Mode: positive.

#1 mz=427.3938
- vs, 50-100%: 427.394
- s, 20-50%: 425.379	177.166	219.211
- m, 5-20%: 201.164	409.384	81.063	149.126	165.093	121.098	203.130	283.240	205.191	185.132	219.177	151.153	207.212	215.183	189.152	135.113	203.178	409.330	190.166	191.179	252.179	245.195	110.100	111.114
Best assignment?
Ion formula C30H51O+; adduct and structure open. It comes off at 398 s.

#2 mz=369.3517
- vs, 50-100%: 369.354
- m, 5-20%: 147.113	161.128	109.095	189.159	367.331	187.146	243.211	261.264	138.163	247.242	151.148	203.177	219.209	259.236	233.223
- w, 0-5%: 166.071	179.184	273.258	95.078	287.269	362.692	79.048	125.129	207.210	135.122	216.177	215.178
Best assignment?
Ion formula C27H45+; adduct and structure open. This scan alone may not settle the call. It comes off at 419 s.

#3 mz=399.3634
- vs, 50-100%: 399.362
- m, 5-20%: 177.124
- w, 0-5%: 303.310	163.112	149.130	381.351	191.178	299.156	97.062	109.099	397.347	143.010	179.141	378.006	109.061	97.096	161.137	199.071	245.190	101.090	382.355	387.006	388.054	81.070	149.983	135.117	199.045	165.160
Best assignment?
Ion formula probably C28H47O+. This scan alone may not settle the call. It comes off at 420 s.

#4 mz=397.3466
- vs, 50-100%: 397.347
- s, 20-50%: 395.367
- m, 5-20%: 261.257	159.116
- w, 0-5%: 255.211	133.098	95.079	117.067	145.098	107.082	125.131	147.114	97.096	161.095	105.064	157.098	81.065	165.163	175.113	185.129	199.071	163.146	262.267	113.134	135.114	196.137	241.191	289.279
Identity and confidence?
Ion formula C28H45O+; adduct and structure open. This scan alone may not settle the call. It comes off at 408 s.

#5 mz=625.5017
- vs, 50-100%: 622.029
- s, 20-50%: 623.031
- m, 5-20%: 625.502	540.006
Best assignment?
Ion formula C35H70NaO7+; adduct and structure open. This ion alone may not settle the call. Some main peaks are unassigned, so the spectrum may be mixed. It comes off at 415 s.

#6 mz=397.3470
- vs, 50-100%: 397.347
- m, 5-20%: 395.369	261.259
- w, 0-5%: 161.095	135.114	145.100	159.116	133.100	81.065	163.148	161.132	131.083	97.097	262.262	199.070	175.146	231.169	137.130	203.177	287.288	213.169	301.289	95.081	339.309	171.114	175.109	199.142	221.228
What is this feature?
Ion formula probably C28H45O+. It comes off at 407 s.

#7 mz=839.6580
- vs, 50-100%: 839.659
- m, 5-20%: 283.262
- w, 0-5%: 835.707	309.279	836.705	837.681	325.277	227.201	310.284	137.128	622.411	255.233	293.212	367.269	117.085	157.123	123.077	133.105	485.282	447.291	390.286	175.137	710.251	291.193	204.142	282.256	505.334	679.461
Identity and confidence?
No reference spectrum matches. No confident formula. Fragments with one fitting formula: 157.123 C9H17O2+. It comes off at 398 s.

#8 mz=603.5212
- vs, 50-100%: 227.200 [C14H27O2+]
- m, 5-20%: 228.205	601.485	601.470	273.184 [C18H25O2+]	603.523 [precursor]	365.138
- w, 0-5%: 247.828	204.153	175.129	467.300	157.121	351.232	241.214	239.150	322.198	505.335	389.255	601.410	367.285	559.577	463.389	601.268
What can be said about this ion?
[M+H]+ of C35H70O7; a weak lead is CCCCCCCCCCCCCOCCOCCOCCOCCOCCOC(=O)CCCCCCCCCCC or something close to it. Estimated probability 0.52. It comes off at 417 s.
Ranked candidates for C35H70O7 [M+H]+: CCCCCCCCCCCCCOCCOCCOCCOCCOCCOC(=O)CCCCCCCCCCC (52%); none of these (48%)

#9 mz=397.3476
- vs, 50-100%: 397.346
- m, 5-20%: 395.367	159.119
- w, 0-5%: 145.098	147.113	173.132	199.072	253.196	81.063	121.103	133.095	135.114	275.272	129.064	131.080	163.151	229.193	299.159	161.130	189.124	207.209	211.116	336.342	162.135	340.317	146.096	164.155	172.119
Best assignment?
Ion formula C28H45O+; adduct and structure open. This scan alone may not settle the call. It comes off at 414 s.

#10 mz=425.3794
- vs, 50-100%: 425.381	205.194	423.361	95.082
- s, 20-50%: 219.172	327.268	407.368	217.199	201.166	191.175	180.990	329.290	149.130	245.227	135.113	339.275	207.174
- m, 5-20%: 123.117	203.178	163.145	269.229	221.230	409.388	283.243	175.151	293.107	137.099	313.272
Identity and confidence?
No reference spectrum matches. No confident formula. Precursor loses H2O to 407.368. Fragments with one fitting formula: 123.117 C9H15+. It comes off at 405 s.

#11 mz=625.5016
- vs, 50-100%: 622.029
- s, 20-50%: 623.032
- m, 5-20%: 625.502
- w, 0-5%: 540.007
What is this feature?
Ion formula C35H70NaO7+; adduct and structure open. This ion alone may not settle the call. Some main peaks are unassigned, so the spectrum may be mixed. It comes off at 417 s.

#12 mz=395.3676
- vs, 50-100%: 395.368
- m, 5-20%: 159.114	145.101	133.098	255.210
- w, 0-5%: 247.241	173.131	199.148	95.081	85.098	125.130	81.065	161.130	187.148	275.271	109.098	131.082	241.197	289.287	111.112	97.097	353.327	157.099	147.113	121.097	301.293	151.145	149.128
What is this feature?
Ion formula probably C29H47+. It comes off at 403 s.

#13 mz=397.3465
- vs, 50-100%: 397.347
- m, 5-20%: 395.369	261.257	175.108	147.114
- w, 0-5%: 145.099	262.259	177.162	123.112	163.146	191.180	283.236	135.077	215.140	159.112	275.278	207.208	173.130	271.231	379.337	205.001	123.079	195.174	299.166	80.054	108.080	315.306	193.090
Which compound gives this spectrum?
Ion formula probably C28H45O+. It comes off at 406 s.

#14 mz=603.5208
- vs, 50-100%: 227.200 [C14H27O2+]
- m, 5-20%: 228.204	601.482
- w, 0-5%: 233.175 [C12H25O4+]	232.113	157.103	309.278	186.132	319.186	409.264	600.554	117.086	473.770	178.999	193.768	194.997	551.334	203.091
What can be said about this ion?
[M+H]+ of C35H70O7; a weak lead is CCCCCCCCCCCCCOCCOCCOCCOCCOCCOC(=O)CCCCCCCCCCC or something close to it. Estimated probability 0.53. It comes off at 418 s.
Ranked candidates for C35H70O7 [M+H]+: CCCCCCCCCCCCCOCCOCCOCCOCCOCCOC(=O)CCCCCCCCCCC (53%); none of these (47%)

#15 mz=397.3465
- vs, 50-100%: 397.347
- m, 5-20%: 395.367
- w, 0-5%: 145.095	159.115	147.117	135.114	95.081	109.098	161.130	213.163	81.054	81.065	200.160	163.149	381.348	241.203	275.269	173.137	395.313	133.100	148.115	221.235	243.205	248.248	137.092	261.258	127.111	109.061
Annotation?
Ion formula C28H45O+; adduct and structure open. This scan alone may not settle the call. It comes off at 413 s.

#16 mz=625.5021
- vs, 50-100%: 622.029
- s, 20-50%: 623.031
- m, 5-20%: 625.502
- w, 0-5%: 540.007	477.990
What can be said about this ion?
Ion formula C35H70NaO7+; adduct and structure open. This ion alone may not settle the call. Some main peaks are unassigned, so the spectrum may be mixed. It comes off at 416 s.

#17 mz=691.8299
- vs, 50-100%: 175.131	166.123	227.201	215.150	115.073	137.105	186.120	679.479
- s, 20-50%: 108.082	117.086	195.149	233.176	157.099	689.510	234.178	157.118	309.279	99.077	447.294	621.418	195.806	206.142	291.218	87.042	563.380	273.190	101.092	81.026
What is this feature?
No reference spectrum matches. No confident formula. Fragments with one fitting formula: 87.042 C4H7O2+. It comes off at 405 s.

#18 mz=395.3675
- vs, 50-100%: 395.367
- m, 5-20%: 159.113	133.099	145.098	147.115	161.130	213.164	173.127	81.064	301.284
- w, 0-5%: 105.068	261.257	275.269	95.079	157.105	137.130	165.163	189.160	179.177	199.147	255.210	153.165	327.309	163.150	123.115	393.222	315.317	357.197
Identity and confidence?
Ion formula probably C29H47+. It comes off at 402 s.

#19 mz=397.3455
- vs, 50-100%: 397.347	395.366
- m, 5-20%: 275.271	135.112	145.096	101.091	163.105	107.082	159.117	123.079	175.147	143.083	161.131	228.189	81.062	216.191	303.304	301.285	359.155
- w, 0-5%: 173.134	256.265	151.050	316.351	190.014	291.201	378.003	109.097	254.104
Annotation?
Ion formula probably C28H45O+. This scan alone may not settle the call. It comes off at 400 s.

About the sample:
Sample origin: Homo sapiens
MS platform: maXis
Study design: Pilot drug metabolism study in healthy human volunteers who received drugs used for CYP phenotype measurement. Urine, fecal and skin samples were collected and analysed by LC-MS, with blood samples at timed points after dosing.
Clinical group: healthy
Material: skin
Project: DrugMetabolism
Keywords: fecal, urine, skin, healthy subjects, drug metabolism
